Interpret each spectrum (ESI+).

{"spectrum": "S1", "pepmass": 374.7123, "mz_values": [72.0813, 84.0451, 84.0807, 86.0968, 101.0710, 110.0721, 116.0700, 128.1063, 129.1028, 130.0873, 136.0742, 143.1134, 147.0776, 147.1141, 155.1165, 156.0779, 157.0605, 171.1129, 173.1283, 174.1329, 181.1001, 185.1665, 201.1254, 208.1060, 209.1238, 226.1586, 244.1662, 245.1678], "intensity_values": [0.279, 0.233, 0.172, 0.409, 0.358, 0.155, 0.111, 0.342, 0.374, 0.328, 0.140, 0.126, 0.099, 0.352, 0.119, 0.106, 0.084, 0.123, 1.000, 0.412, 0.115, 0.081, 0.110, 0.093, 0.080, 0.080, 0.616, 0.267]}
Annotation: Fragments with one fitting formula: 173.1283 C8H17N2O2+, 171.1129 C8H15N2O2+, 157.0605 C6H9N2O3+, 129.1028 C6H13N2O+, 101.0710 C4H9N2O+, 86.0968 C5H12N+, 84.0807 C5H10N+, 72.0813 C4H10N+. Often a marker: 86.0968 (leucine or isoleucine immonium), 84.0807 (lysine or pipecolate immonium); isomers are possible. No confident formula. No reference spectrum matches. Eluted at 160 s.

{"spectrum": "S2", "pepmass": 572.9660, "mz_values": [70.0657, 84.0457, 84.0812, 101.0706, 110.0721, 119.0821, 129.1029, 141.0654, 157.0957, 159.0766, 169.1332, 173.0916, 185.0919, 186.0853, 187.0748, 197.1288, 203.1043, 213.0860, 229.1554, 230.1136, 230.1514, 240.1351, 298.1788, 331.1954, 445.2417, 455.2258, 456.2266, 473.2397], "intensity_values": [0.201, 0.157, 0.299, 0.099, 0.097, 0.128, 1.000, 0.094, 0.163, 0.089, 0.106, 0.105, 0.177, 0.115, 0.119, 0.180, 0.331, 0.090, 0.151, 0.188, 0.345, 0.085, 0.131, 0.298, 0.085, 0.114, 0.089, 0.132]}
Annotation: Fragments with one fitting formula: 159.0766 C6H11N2O3+, 129.1029 C6H13N2O+, 119.0821 C4H11N2O2+, 101.0706 C4H9N2O+, 84.0812 C5H10N+, 70.0657 C4H8N+. Often a marker: 84.0812 (lysine or pipecolate immonium), 70.0657 (proline immonium); isomers are possible. No confident formula. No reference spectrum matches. Eluted at 166 s.

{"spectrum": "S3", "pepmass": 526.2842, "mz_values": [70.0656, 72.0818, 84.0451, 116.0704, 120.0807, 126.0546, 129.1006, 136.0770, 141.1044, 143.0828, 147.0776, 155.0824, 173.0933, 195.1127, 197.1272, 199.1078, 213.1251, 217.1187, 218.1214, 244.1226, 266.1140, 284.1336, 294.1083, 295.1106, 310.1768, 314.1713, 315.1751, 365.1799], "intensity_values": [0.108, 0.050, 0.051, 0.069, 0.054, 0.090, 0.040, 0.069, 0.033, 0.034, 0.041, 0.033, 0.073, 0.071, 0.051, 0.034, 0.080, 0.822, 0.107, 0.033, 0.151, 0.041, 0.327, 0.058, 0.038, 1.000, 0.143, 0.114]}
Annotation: Fragments with one fitting formula: 126.0546 C6H8NO2+, 120.0807 C8H10N+, 116.0704 C5H10NO2+, 70.0656 C4H8N+. No confident formula. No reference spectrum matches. Eluted at 181 s.

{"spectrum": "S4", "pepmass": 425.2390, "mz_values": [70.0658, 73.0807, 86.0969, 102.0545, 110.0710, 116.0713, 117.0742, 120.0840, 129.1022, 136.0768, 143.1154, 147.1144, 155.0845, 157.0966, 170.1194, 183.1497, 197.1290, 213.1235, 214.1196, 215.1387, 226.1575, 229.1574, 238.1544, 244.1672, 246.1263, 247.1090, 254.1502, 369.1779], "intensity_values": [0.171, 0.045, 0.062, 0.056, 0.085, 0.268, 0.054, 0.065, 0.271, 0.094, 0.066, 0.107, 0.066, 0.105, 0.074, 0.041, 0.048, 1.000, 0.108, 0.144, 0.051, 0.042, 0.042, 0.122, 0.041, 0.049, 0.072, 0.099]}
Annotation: Best ion formula, uncertain: C20H33N4O6+. A better scan would help confirm this. Eluted at 180 s.
Peaks: 70.0658 C4H8N+; 86.0969 C5H12N+; 102.0545 C4H8NO2+; 110.0710 C5H8N3+; 116.0713 C5H10NO2+; 129.1022 C6H13N2O+; 136.0768 C8H10NO+; 157.0966 C7H13N2O2+; 183.1497 C10H19N2O+; 197.1290 C10H17N2O2+; 213.1235 C10H17N2O3+; 214.1196 C9H16N3O3+; 215.1387 C10H19N2O3+; 238.1544 C12H20N3O2+ (C8H13NO4 lost); 254.1502 C12H20N3O3+ (C8H13NO3 lost); 369.1779 C16H25N4O6+ (C4H8 lost)

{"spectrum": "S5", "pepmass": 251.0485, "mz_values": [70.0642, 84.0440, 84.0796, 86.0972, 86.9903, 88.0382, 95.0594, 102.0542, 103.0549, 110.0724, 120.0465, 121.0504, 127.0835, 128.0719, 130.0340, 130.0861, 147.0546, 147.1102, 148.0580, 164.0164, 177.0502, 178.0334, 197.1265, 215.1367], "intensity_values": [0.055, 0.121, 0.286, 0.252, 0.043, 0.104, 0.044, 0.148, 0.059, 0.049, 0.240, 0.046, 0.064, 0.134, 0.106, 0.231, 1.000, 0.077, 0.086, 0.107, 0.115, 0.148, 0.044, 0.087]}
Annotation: Fragments with one fitting formula: 84.0440 C4H6NO+. No confident formula. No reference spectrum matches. Eluted at 158 s.

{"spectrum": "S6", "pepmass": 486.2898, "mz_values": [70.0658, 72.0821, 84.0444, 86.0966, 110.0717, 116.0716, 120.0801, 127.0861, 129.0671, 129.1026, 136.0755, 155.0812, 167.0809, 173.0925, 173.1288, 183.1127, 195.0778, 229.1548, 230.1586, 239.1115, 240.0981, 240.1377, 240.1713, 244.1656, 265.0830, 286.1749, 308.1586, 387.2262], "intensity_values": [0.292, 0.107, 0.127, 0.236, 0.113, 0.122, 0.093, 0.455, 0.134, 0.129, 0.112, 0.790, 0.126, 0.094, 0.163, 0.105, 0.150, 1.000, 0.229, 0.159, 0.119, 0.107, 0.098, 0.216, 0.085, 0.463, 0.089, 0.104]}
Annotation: Best ion formula, uncertain: C25H44NO6S+. The call may need more than this one scan. Eluted at 181 s.

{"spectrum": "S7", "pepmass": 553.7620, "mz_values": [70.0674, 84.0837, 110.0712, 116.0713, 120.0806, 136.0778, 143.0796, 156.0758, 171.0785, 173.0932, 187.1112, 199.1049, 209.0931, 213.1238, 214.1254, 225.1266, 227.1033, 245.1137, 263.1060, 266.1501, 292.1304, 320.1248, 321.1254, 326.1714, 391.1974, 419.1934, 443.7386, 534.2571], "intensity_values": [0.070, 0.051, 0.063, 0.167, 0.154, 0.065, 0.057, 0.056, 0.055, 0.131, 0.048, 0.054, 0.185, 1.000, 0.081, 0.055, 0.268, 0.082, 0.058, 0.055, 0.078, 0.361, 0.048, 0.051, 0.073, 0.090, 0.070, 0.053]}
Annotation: Fragments with one fitting formula: 120.0806 C8H10N+, 110.0712 C5H8N3+. Often a marker: 120.0806 (phenylalanine immonium); isomers are possible. No confident formula. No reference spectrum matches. Eluted at 176 s.

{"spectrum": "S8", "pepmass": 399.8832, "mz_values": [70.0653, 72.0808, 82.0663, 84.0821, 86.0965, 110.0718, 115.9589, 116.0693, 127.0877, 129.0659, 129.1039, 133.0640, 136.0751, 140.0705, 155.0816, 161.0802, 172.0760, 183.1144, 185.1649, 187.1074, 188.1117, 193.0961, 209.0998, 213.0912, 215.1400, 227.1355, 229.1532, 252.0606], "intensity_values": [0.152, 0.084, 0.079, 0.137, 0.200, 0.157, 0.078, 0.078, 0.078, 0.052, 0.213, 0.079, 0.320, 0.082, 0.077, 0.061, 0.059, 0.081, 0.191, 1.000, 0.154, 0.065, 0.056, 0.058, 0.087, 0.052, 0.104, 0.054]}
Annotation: Fragments with one fitting formula: 155.0816 C7H11N2O2+, 140.0705 C7H10NO2+, 129.0659 C5H9N2O2+, 110.0718 C5H8N3+, 86.0965 C5H12N+, 72.0808 C4H10N+, 70.0653 C4H8N+. Often a marker: 110.0718 (histidine immonium), 86.0965 (leucine or isoleucine immonium), 70.0653 (proline immonium); isomers are possible. No confident formula. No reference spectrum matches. Eluted at 160 s.

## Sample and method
Organism: Acinonyx jubatus
Instrument: maXis
Run details: material: feces; extract: 50% methanol; method: C18 UHPLC, maXis Q-TOF, positive mode; treatment: diet transition phase 2
Study: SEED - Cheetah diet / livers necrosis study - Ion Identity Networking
